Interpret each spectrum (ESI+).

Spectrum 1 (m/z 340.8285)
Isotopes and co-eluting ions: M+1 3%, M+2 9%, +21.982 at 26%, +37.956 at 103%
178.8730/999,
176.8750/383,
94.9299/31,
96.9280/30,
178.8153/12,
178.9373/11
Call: Likely inorganic or metal-containing ion. (p = 0.80). Eluted at 17.2 min. Collision energy 35.

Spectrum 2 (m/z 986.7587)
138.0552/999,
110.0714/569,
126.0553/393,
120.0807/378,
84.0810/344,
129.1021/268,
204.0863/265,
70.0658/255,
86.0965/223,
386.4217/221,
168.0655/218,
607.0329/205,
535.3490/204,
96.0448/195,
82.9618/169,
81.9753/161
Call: Small ions: 138.0552 C7H8NO2+, 126.0553 C6H8NO2+, 120.0807 C8H10N+, 96.0448 C5H6NO+, 86.0965 C5H12N+, 84.0810 C5H10N+, 70.0658 C4H8N+. No formula scored well. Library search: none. Eluted at 9.8 min. Collision energy 35.

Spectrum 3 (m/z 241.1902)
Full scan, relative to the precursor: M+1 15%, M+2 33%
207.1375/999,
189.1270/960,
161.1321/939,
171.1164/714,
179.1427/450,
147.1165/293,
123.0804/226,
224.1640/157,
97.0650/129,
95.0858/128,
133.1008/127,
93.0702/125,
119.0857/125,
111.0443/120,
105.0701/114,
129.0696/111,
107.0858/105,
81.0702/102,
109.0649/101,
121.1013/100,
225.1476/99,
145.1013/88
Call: Tentative composition C13H25N2O2+. The call may need more than this one scan. (p = 0.66). Eluted at 2.3 min. Collision energy 35.
Fragment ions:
  81.0702 = C6H9+
  93.0702 = C7H9+
  95.0858 = C7H11+
  97.0650 = C6H9O+
  105.0701 = C8H9+
  107.0858 = C8H11+
  109.0649 = C7H9O+
  111.0443 = C6H7O2+
  119.0857 = C9H11+
  121.1013 = C9H13+
  123.0804 = C8H11O+
  129.0696 = C10H9+
  133.1008 = C10H13+
  145.1013 = C11H13+ loss of C2H12N2O2
  147.1165 = C11H15+ loss of C2H10N2O2
  161.1321 = C12H17+ loss of CH8N2O2
  179.1427 = C12H19O+ loss of CH6N2O
  224.1640 = C13H22NO2+ loss of NH3

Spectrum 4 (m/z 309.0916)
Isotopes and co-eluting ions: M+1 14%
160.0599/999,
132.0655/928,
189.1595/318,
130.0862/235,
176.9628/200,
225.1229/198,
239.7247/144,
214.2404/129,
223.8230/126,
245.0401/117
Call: C10H17N2O9+; most likely C10H16N2O9 as [M+H]+. No structure assigned. Likely class: Carboxylic acids and derivatives. This scan alone may not settle the call. (p = 0.91). Eluted at 10.6 min. Collision energy 35.
Structure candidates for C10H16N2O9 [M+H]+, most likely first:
  16% O=C(O)CN(CC[N+]([O-])(CC(=O)O)CC(=O)O)CC(=O)O (in silico)
  12% O=C(O)CN(CCN(CC(=O)O)C(O)C(=O)O)CC(=O)O
  72% other
Fragment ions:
  130.0862 = C6H12NO2+
  132.0655 = C5H10NO3+
  160.0599 = C6H10NO4+
  245.0401 = C8H9N2O7+ loss of C2H8O2

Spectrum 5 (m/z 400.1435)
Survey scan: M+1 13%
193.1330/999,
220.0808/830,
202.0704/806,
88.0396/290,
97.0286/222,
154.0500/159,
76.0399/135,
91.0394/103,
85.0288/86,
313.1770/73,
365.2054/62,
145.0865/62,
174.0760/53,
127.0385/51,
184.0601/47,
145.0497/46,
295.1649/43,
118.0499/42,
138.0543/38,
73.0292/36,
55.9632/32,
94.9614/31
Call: C14H26NO12+; most likely C14H25NO12 as [M+H]+. No structure assigned. (p = 0.98). Eluted at 8.8 min. Collision energy 35.
Structure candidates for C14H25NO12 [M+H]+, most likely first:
  15% O=C(O)CNCC1(O)OC(CO)C(OC2OC(CO)C(O)C(O)C2O)C1O
  85% other
Fragment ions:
  76.0399 = C2H6NO2+
  85.0288 = C4H5O2+
  88.0396 = C3H6NO2+
  91.0394 = C3H7O3+
  97.0286 = C5H5O2+
  118.0499 = C4H8NO3+
  127.0385 = C6H7O3+
  145.0497 = C6H9O4+
  145.0865 = C7H13O3+
  154.0500 = C7H8NO3+
  174.0760 = C7H12NO4+
  184.0601 = C8H10NO4+
  202.0704 = C8H12NO5+
  220.0808 = C8H14NO6+

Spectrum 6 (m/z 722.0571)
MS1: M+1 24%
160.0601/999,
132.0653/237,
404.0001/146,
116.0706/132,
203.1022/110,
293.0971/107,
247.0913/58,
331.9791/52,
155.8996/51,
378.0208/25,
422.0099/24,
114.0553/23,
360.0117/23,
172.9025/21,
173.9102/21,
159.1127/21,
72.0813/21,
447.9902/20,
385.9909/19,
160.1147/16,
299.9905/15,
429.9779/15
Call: Small ions: 132.0653 C5H10NO3+, 116.0706 C5H10NO2+. No formula scored well. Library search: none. Eluted at 9.8 min. Collision energy 35.

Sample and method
Organism: Mus musculus
Acquired on: Thermo Q Exactive Orbitrap
Preparation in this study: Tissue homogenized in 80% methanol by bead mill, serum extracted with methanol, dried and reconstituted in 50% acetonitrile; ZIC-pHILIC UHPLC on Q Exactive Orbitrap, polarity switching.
Sample: treatment: 13C-glucose infusion of dam for 3 hours; time: embryonic day 18; genotype: wild type dam; material: maternal serum; health: normal pregnancy (euglycemic)
Dataset: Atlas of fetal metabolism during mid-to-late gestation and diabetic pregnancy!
